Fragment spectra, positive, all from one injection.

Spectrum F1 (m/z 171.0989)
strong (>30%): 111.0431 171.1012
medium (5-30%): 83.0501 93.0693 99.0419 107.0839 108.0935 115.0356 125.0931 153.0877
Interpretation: Composition C9H15O3+; not identified further. This scan alone may not settle the call. RT 4.1 min.

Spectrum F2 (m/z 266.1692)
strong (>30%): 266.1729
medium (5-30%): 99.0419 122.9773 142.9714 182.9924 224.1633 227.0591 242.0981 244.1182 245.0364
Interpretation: Ion formula probably C13H25NNaO3+. Another ion of the same compound would help confirm this. RT 4.1 min.

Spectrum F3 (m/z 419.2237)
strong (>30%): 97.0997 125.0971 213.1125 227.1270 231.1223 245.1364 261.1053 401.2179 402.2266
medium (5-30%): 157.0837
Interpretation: Ion formula probably C20H35O9+. RT 4.2 min.
Annotated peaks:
- 401.2179: C20H33O8+
- 245.1364: C12H21O5+
- 231.1223: C11H19O5+
- 227.1270: C12H19O4+
- 213.1125: C11H17O4+
- 125.0971: C8H13O+
- 97.0997: C7H13+

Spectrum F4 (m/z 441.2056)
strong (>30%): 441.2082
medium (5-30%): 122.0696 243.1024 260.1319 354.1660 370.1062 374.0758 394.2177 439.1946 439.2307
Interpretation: Composition C20H34NaO9+; not identified further. Another ion of the same compound would help confirm this. RT 4.2 min.

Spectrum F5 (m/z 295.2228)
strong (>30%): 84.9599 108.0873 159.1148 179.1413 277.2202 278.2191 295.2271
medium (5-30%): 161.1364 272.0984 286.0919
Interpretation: Ion formula probably C18H31O3+. This scan alone may not settle the call. Much of the strong signal is not assigned to this ion. RT 4.2 min.

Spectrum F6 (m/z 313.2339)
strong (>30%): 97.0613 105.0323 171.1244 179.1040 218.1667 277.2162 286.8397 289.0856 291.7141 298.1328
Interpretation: Ion formula probably C18H33O4+. This scan alone may not settle the call. Much of the strong signal is not assigned to this ion. RT 4.2 min.

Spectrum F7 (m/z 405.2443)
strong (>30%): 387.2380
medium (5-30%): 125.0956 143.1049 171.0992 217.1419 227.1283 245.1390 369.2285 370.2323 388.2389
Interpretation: Ion formula probably C20H37O8+. RT 4.2 min.
Annotated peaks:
- 387.2380: C20H35O7+
- 369.2285: C20H33O6+
- 245.1390: C12H21O5+
- 227.1283: C12H19O4+
- 217.1419: C11H21O4+
- 143.1049: C8H15O2+
- 125.0956: C8H13O+

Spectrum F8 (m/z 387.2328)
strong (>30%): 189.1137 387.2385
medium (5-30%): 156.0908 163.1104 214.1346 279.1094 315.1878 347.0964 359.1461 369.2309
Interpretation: Ion formula probably C20H35O7+. Another ion of the same compound would help confirm this. Much of the strong signal is not assigned to this ion. RT 4.2 min.

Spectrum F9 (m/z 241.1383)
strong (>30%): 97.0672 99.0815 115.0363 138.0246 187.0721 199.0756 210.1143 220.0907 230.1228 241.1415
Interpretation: Ion formula probably C11H22NaO4+. Another ion of the same compound would help confirm this. Much of the strong signal is not assigned to this ion. RT 4.3 min.

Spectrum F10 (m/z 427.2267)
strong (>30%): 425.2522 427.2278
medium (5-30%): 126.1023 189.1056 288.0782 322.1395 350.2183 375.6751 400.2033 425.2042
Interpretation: Composition C20H36NaO8+; not identified further. Another ion of the same compound would help confirm this. RT 4.3 min.

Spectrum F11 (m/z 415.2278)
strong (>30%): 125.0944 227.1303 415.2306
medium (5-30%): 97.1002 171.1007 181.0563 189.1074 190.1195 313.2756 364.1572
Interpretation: Ion formula probably C21H35O8+. Another ion of the same compound would help confirm this. Much of the strong signal is not assigned to this ion. RT 4.4 min.

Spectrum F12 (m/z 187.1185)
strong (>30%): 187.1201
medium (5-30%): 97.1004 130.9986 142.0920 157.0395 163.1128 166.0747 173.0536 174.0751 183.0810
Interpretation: Ion formula probably C10H16N2Na+. Another ion of the same compound would help confirm this. Much of the strong signal is not assigned to this ion. RT 4.4 min.

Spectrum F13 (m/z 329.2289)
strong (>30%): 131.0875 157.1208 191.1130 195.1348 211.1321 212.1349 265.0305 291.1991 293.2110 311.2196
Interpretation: Ion formula probably C18H33O5+. This scan alone may not settle the call. Much of the strong signal is not assigned to this ion. RT 4.5 min.

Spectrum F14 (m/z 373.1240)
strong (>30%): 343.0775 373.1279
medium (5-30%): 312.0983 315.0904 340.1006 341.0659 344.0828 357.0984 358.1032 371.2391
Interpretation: Ion formula probably C20H21O7+. This scan alone may not settle the call. RT 4.5 min.

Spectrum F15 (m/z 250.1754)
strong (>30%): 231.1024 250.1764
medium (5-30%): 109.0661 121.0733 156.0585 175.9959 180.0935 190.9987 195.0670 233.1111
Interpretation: Ion formula probably C13H25NNaO2+. Another ion of the same compound would help confirm this. Much of the strong signal is not assigned to this ion. RT 4.5 min.

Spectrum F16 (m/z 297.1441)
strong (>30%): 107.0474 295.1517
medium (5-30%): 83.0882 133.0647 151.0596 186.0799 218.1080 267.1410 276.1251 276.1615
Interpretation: Ion formula probably C19H21O3+. This scan alone may not settle the call. RT 4.5 min.

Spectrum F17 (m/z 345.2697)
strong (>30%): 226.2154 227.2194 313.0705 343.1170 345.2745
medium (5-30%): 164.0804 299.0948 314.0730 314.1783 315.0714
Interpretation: Ion formula probably C18H37N2O4+. This scan alone may not settle the call. RT 4.5 min.

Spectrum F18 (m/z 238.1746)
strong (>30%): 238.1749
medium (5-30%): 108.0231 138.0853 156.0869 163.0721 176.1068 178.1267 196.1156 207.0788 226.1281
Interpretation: Ion formula probably C12H25NNaO2+. Another ion of the same compound would help confirm this. Much of the strong signal is not assigned to this ion. RT 4.6 min.

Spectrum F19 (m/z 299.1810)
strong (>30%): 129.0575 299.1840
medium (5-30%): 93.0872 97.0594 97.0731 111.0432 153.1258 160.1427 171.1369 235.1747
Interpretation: Ion formula probably C16H27O5+. This scan alone may not settle the call. Much of the strong signal is not assigned to this ion. RT 4.6 min.

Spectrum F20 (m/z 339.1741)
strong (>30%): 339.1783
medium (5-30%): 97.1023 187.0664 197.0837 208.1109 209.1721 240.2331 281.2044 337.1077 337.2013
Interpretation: Composition C16H28NaO6+; not identified further. Another ion of the same compound would help confirm this. RT 4.7 min.

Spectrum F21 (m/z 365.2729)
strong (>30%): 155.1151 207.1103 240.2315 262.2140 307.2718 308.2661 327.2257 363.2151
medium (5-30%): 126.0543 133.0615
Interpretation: Ion formula probably C19H38N2NaO3+. This scan alone may not settle the call. RT 4.7 min.

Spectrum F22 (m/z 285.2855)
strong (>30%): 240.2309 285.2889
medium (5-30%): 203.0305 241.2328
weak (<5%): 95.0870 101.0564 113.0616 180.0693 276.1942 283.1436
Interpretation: C17H37N2O+; most likely C17H36N2O as [M+H]+. No structure assigned. This scan alone may not settle the call. RT 4.7 min.
Annotated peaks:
- 285.2889: precursor
- 240.2309: C15H30NO+

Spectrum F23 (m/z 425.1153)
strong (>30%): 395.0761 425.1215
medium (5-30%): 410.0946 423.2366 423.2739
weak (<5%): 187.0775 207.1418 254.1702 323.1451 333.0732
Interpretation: C21H22NaO8+; most likely C21H22O8 as [M+Na]+. No structure assigned. This scan alone may not settle the call. RT 4.7 min.
Annotated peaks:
- 425.1215: precursor
- 395.0761: C19H16NaO8+

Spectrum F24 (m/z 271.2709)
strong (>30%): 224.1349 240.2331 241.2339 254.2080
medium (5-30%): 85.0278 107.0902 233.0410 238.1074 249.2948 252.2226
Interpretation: Ion formula probably C16H35N2O+. This scan alone may not settle the call. Much of the strong signal is not assigned to this ion. RT 4.8 min.

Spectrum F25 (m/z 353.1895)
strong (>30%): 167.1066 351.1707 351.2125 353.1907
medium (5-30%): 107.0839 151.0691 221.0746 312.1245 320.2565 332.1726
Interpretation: Ion formula probably C17H30NaO6+. Another ion of the same compound would help confirm this. Much of the strong signal is not assigned to this ion. RT 4.8 min.

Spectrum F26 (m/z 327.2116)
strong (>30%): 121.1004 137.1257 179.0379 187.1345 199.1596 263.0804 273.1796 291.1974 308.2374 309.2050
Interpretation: Ion formula probably C18H31O5+. This scan alone may not settle the call. Much of the strong signal is not assigned to this ion. RT 4.9 min.

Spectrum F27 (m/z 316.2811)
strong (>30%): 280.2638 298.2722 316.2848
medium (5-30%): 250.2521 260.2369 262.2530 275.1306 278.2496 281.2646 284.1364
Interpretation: Ion formula probably C18H38NO3+. RT 4.9 min.
Annotated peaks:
- 316.2848: precursor
- 298.2722: C18H36NO2+
- 280.2638: C18H34NO+
- 262.2530: C18H32N+
- 250.2521: C17H32N+

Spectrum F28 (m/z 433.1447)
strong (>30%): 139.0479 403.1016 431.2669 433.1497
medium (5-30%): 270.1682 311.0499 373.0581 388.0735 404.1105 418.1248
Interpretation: Ion formula probably C22H25O9+. This scan alone may not settle the call. RT 4.9 min.

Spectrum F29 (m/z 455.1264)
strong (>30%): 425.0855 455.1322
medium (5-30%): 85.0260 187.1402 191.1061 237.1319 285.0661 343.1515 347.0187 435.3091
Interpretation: Ion formula probably C22H24NaO9+. Another ion of the same compound would help confirm this. Much of the strong signal is not assigned to this ion. RT 4.9 min.

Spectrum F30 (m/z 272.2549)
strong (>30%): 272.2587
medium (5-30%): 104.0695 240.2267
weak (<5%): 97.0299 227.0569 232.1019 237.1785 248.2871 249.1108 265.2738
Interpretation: Ion formula probably C16H34NO2+. This scan alone may not settle the call. RT 4.9 min.

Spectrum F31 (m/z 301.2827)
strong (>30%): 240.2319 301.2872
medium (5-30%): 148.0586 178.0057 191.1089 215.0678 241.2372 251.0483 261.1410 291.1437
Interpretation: Composition C17H37N2O2+; not identified further. This scan alone may not settle the call. Much of the strong signal is not assigned to this ion. RT 5.0 min.

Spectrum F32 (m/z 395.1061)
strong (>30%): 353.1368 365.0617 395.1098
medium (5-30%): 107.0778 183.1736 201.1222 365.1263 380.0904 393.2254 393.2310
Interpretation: Composition C20H20NaO7+; not identified further. This scan alone may not settle the call. RT 5.1 min.

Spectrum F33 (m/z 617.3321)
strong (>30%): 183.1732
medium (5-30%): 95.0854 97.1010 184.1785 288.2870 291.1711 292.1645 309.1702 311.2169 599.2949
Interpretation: Ion formula probably C28H57O10S2+. This scan alone may not settle the call. RT 5.1 min.
Annotated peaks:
- 291.1711: C21H23O+
- 183.1732: C12H23O+
- 97.1010: C7H13+
- 95.0854: C7H11+
Chance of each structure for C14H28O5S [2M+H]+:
- 2-dodecanoyloxyethanesulfonic acid, CCCCCCCCCCCC(=O)OCCS(=O)(=O)O: 30%
- something else: 70%

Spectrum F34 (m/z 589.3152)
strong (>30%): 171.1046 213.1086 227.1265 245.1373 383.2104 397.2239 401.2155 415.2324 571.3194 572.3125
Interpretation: Ion formula probably C29H49O12+. RT 5.2 min.
Annotated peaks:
- 415.2324: C21H35O8+
- 401.2155: C20H33O8+
- 397.2239: C21H33O7+
- 383.2104: C20H31O7+
- 245.1373: C12H21O5+
- 227.1265: C12H19O4+

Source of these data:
Species: Homo sapiens
Instrument: maXis
Extract: ethanol-water (1:1)
Material: hand skin swab
Time: 4 months after first collection (Time2)
Method: maXis Impact, ESI positive
Title: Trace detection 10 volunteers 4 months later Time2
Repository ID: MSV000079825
